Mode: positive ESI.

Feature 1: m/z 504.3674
strong (>30%): 149.134 [C11H17+] 161.131 [C12H17+] 425.339 [C29H45O2+] 435.322 436.327 453.337 469.342 487.340 [C30H47O5+] 487.381 504.366 [C30H50NO5+ (precursor)]
medium (5-30%): 135.117 [C10H15+] 175.148 [C13H19+] 191.178 [C14H23+] 451.324 [C30H43O3+]
Interpretation: Ion formula probably C30H50NO5+. tR 9.7 min.

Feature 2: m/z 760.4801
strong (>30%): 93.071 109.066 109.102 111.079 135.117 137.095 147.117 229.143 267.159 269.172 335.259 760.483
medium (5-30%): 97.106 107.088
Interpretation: Low-mass fragments fit 109.102 C8H13+, 93.071 C7H9+. No confident formula. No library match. tR 9.7 min.

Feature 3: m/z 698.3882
strong (>30%): 309.148 [C20H21O3+] 327.158 [C20H23O4+]
medium (5-30%): 105.034 [C7H5O+] 263.143 [C19H19O+] 281.153 [C19H21O2+] 291.137 [C20H19O2+] 297.148 [C19H21O3+] 310.152 327.191 407.221 [C26H31O4+] 413.175 425.231 [C26H33O5+] 443.242 [C26H35O6+] 541.315 [C32H45O7+]
Interpretation: Tentatively CC1=CC23C(=O)C(C=C(CO)C(O)C2(O)C1OC(=O)C(C)C(C)C)C1C(C)(COC(=O)c2ccccc2)C1(OC(=O)C(C)C(C)C)CC3C or a related isomer (C39H52O10, [M+NH4]+). Likely class: Prenol lipids. tR 9.8 min.

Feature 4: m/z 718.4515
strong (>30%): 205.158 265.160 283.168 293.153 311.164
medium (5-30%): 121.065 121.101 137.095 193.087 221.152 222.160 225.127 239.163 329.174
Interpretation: Candidate ion formulas, none certain: C40H64NO10+ (100% of fragment height). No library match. tR 9.8 min.

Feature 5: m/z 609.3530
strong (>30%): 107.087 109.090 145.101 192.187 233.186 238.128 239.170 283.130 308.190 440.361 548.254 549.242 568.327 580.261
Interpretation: Low-mass fragments fit 107.087 C8H11+. No confident formula. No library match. tR 9.8 min.

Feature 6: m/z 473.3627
strong (>30%): 357.279 [C24H37O2+] 439.356 457.368 473.363 [C30H49O4+ (precursor)]
medium (5-30%): 109.101 [C8H13+] 161.132 [C12H17+] 203.180 [C15H23+] 215.180 [C16H23+] 237.184 [C15H25O2+] 311.163 421.346 437.342 [C30H45O2+] 438.344 455.352 [C30H47O3+]
Interpretation: Ion formula probably C30H49O4+. This scan alone may not settle the call. tR 9.8 min.

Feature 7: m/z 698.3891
strong (>30%): 281.154 [C19H21O2+] 291.138 [C20H19O2+] 309.149 [C20H21O3+] 327.159 [C20H23O4+]
medium (5-30%): 105.034 [C7H5O+] 211.112 [C15H15O+] 213.127 [C15H17O+] 263.142 [C19H19O+] 297.149 [C19H21O3+] 310.152 407.222 413.175 [C20H29O9+] 425.233 443.243 [C26H35O6+]
Interpretation: Tentatively CC1=CC23C(=O)C(C=C(CO)C(O)C2(O)C1OC(=O)C(C)C(C)C)C1C(C)(COC(=O)c2ccccc2)C1(OC(=O)C(C)C(C)C)CC3C or a related isomer (C39H52O10, [M+NH4]+). tR 9.9 min.

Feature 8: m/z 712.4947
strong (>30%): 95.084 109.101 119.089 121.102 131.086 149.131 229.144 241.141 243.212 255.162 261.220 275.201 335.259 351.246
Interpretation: No confident formula. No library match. tR 9.9 min.

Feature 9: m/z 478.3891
strong (>30%): 460.378 [C29H50NO3+] 461.373
medium (5-30%): 155.071 [C8H11O3+] 385.345 [C27H45O+] 413.341 [C28H45O2+] 431.353 [C28H47O3+] 442.368 [C29H48NO2+] 443.351 [C29H47O3+] 478.389 [C29H52NO4+ (precursor)]
weak (<5%): 157.086 370.319 388.328 414.345 462.365
Interpretation: Ion formula probably C29H52NO4+. tR 10.0 min.

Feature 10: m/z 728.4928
strong (>30%): 93.070 [C7H9+] 95.086 [C7H11+] 107.086 [C8H11+] 109.101 [C8H13+] 119.086 [C9H11+] 131.086 [C10H11+] 133.102 227.127 [C12H19O4+] 229.144 [C12H21O4+] 241.144 [C13H21O4+] 261.220 [C18H29O+] 277.216 [C18H29O2+] 335.258 [C21H35O3+] 728.497 [C39H70NO11+ (precursor)]
Interpretation: Ion formula probably C39H70NO11+. This scan alone may not settle the call. tR 10.0 min.

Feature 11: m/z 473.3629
strong (>30%): 439.356 455.352 [C30H47O3+] 473.360 [C30H49O4+ (precursor)]
medium (5-30%): 109.101 [C8H13+] 135.116 [C10H15+] 191.179 [C14H23+] 203.180 [C15H23+] 357.277 [C24H37O2+] 411.362 [C29H47O+] 421.344 437.339 [C30H45O2+] 438.342 456.358 457.365
Interpretation: C30H49O4+; most likely C30H48O4 as [M+H]+. No structure assigned. This scan alone may not settle the call. tR 10.0 min.

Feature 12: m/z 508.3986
strong (>30%): 163.075 [C10H11O2+] 311.163 473.362 [C30H49O4+]
medium (5-30%): 191.179 [C14H23+] 237.126 [C17H17O+] 265.158 [C19H21O+] 283.168 293.152 457.367 474.365 490.361 491.239 491.366 508.397 [C30H54NO5+ (precursor)]
Interpretation: Ion formula probably C30H54NO5+. tR 10.1 min.

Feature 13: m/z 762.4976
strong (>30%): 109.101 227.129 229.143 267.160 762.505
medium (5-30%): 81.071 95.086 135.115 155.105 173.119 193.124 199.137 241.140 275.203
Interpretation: Low-mass fragments fit 109.101 C8H13+, 95.086 C7H11+, 81.071 C6H9+. No confident formula. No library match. tR 10.1 min.

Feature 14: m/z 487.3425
strong (>30%): 453.335 469.332 [C30H45O4+] 470.338 487.344 [C30H47O5+ (precursor)]
medium (5-30%): 109.101 [C8H13+] 153.091 [C9H13O2+] 175.149 [C13H19+] 407.331 [C29H43O+] 425.343 [C29H45O2+] 427.320 [C28H43O3+] 437.341 451.319 [C30H43O3+] 452.327 471.346
Interpretation: Ion formula C30H47O5+; adduct and structure open. tR 10.1 min.

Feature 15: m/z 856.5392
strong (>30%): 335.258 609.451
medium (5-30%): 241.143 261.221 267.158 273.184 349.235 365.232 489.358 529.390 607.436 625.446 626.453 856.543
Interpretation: No confident formula. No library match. tR 10.2 min.

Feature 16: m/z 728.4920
strong (>30%): 93.070 [C7H9+] 95.086 [C7H11+] 109.102 [C8H13+] 119.085 [C9H11+] 121.102 131.086 [C10H11+] 133.100 147.117 [C11H15+] 149.134 155.107 [C9H15O2+] 229.142 [C12H21O4+] 261.221 [C18H29O+] 335.260 728.491 [C39H70NO11+ (precursor)]
Interpretation: Ion formula probably C39H70NO11+. This scan alone may not settle the call. tR 10.3 min.

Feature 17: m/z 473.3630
strong (>30%): 473.363 [C30H49O4+ (precursor)]
medium (5-30%): 215.180 [C16H23+] 233.190 [C16H25O+] 237.184 [C15H25O2+] 275.200 [C18H27O2+] 425.342 [C29H45O2+] 437.340 [C30H45O2+] 439.357 443.352 [C29H47O3+] 455.352 [C30H47O3+] 456.354
weak (<5%): 109.101 [C8H13+] 149.133 [C11H17+] 457.362
Interpretation: Ion formula C30H49O4+; adduct and structure open. This scan alone may not settle the call. tR 10.3 min.

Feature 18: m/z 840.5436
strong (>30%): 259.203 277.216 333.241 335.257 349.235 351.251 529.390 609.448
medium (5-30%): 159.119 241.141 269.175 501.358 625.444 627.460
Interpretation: No confident formula. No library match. tR 10.3 min.

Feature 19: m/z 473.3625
strong (>30%): 473.362 [C30H49O4+ (precursor)]
medium (5-30%): 109.102 [C8H13+] 215.180 [C16H23+] 233.189 [C16H25O+] 237.185 [C15H25O2+] 275.200 [C18H27O2+] 437.341 [C30H45O2+] 439.357 443.350 [C29H47O3+] 455.351 [C30H47O3+] 457.369
weak (<5%): 201.165 [C15H21+] 421.347 425.342 [C29H45O2+]
Interpretation: Ion formula C30H49O4+; adduct and structure open. This scan alone may not settle the call. tR 10.4 min.

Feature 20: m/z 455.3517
strong (>30%): 437.341 [C30H45O2+] 455.351 [C30H47O3+ (precursor)]
medium (5-30%): 109.101 [C8H13+] 147.115 [C11H15+] 149.132 [C11H17+] 159.118 [C12H15+] 161.132 [C12H17+] 163.149 [C12H19+] 165.127 [C11H17O+] 201.162 [C15H21+] 397.310 [C27H41O2+] 419.326 [C30H43O+] 421.344 438.344
Interpretation: C30H47O3+; most likely C30H46O3 as [M+H]+. No structure assigned. tR 10.5 min.

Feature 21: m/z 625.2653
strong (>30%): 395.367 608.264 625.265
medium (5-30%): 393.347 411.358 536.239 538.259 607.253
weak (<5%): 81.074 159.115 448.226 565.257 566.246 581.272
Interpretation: Ion formula probably C35H37N4O7+. This scan alone may not settle the call. tR 10.5 min.

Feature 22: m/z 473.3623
strong (>30%): 455.353 [C30H47O3+] 473.362 [C30H49O4+ (precursor)]
medium (5-30%): 109.101 [C8H13+] 123.116 [C9H15+] 147.116 [C11H15+] 149.132 [C11H17+] 163.149 [C12H19+] 413.341 [C28H45O2+] 421.347 428.364 437.340 [C30H45O2+] 439.356 456.355 457.362
Interpretation: Ion formula C30H49O4+; adduct and structure open. This scan alone may not settle the call. tR 10.6 min.

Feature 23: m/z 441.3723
strong (>30%): 423.362 [C30H47O+]
medium (5-30%): 149.133 [C11H17+] 205.195 [C15H25+] 405.350 [C30H45+] 424.364 441.372 [C30H49O2+ (precursor)]
weak (<5%): 109.101 135.116 [C10H15+] 137.132 227.178 241.194 285.221 301.252
Interpretation: Ion formula C30H49O2+; adduct and structure open. This scan alone may not settle the call. tR 10.6 min.
Possible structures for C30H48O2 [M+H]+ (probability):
- Soyaspongenol C, CC1(C)C=CC2(C)CCC3(C)C(=CCC4C5(C)CCC(O)C(C)(CO)C5CCC43C)C2C1, p=24%
- 11-oxo-beta-amyrin, CC1(C)CCC2(C)CCC3(C)C(=CC(=O)C4C5(C)CCC(O)C(C)(C)C5CCC43C)C2C1, p=3%
- none of these, p=73%

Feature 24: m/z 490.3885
strong (>30%): 455.351 [C30H47O3+] 473.361 [C30H49O4+] 490.387 [C30H52NO4+ (precursor)]
medium (5-30%): 109.102 [C8H13+] 135.117 [C10H15+] 149.132 [C11H17+] 175.147 [C13H19+] 351.301 397.311 [C27H41O2+] 427.354 [C29H47O2+] 437.338 [C30H45O2+] 439.355 456.357 474.363
Interpretation: Ion formula probably C30H52NO4+. tR 10.7 min.

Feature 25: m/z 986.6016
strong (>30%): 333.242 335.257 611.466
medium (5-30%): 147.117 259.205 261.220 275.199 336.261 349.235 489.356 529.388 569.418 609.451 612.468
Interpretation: No confident formula. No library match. tR 10.7 min.

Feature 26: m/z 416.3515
strong (>30%): 297.258 [C22H33+] 315.266 [C22H35O+] 363.303 [C27H39+] 381.315 [C27H41O+] 399.325 [C27H43O2+]
medium (5-30%): 149.133 [C11H17+] 153.056 161.131 [C12H17+] 173.130 [C13H17+] 175.148 [C13H19+] 187.150 [C14H19+] 203.179 [C15H23+] 241.193 [C18H25+] 382.316
Interpretation: Ion formula C27H46NO2+; adduct and structure open. This scan alone may not settle the call. tR 10.8 min.

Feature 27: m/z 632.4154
strong (>30%): 88.075 [C4H10NO+] 311.162 [C20H23O3+]
medium (5-30%): 88.095 151.113 [C10H15O+] 159.082 [C11H11O+] 193.089 223.113 [C16H15O+] 253.116 283.170 [C19H23O2+] 293.151 [C20H21O2+] 295.167 [C20H23O2+] 312.162 313.179 [C20H25O3+] 329.176 [C20H25O4+]
Interpretation: Ion formula probably C36H58NO8+. tR 10.8 min.

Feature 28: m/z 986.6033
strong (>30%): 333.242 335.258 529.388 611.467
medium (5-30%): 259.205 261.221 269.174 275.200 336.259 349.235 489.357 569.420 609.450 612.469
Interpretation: No confident formula. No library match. tR 10.8 min.

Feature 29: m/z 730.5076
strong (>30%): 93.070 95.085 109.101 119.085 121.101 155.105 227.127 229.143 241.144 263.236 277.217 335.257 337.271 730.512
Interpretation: Candidate ion formulas, none certain: C39H72NO11+ (100% of fragment height); C46H68NO6+ (100% of fragment height). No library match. tR 10.8 min.

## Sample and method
Source: Euphorbia cyparissias
Mass spectrometer: Maxis II q-TOF
Preparation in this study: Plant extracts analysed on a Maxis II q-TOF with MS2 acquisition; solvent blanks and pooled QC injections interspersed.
Title: Various plant parts
